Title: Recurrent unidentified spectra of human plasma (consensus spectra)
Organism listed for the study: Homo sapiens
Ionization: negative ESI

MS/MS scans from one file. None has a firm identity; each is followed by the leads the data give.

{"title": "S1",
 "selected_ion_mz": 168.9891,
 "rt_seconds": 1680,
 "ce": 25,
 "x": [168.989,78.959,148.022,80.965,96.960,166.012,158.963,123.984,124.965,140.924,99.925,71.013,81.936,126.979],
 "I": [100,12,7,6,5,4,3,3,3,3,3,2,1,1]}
Reads as inorganic or metal-containing ion.

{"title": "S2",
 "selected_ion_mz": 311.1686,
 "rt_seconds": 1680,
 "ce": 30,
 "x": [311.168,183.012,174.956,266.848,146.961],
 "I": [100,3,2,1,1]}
C17H27O3S-; most likely C17H28O3S as [M-H]-. No structure assigned.

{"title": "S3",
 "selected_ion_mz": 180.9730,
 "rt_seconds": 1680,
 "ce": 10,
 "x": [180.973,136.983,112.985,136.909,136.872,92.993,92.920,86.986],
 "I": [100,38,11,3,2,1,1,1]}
Reads as inorganic or metal-containing ion.
